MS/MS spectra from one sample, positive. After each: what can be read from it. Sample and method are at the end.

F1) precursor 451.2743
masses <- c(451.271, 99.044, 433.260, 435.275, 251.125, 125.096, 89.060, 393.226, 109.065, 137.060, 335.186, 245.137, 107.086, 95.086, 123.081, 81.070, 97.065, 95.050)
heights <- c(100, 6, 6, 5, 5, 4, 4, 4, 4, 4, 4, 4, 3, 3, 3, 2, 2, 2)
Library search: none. No formula scored well. Small ions: 125.096 C8H13O+, 123.081 C8H11O+, 109.065 C7H9O+, 107.086 C8H11+, 99.044 C5H7O2+, 97.065 C6H9O+, 95.086 C7H11+, 95.050 C6H7O+, 89.060 C4H9O2+, 81.070 C6H9+. Possible markers: 89.060 (polyethylene glycol unit). Eluted at 3.3 min.

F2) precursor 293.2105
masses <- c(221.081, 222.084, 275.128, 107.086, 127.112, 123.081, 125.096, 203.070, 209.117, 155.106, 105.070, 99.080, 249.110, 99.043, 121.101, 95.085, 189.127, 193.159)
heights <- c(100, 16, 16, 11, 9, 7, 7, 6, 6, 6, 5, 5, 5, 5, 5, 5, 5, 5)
Composition C18H29O3+; not identified further. A better scan would help confirm this. Much of the strong signal is not assigned to this ion. Eluted at 3.3 min.

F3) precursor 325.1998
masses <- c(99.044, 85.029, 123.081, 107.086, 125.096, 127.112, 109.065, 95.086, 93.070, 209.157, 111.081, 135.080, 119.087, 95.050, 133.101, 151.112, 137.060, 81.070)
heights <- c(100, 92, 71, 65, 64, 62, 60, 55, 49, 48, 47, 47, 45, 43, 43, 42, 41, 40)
Likely formula C18H28O5 ([M+H]+, ion C18H29O5+). Confidence 0.85. Eluted at 3.4 min.
Peak formulas, by exact mass: 81.070 C6H9+; 85.029 C4H5O2+; 93.070 C7H9+; 95.050 C6H7O+; 95.086 C7H11+; 99.044 C5H7O2+; 107.086 C8H11+; 109.065 C7H9O+; 111.081 C7H11O+; 123.081 C8H11O+; 125.096 C8H13O+; 127.112 C8H15O+; 133.101 C10H13+; 135.080 C9H11O+; 137.060 C8H9O2+; 151.112 C10H15O+
Structure candidates for C18H28O5 [M+H]+, most likely first: Hymeglusin, CC(=CC(=O)O)C=C(C)CC(C)CCCCC1OC(=O)C1CO: 0.09; CC12CC3OCCCC3OC1CC1OC3CCCOC3CC1O2: 0.05; none of these: 0.86

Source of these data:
Source given for the study: environmental samples
Acquired on: Q-Exactive
Preparation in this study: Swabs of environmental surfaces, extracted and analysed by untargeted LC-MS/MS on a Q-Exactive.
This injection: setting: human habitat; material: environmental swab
Data set: MS Human Habitat Group 2
Repository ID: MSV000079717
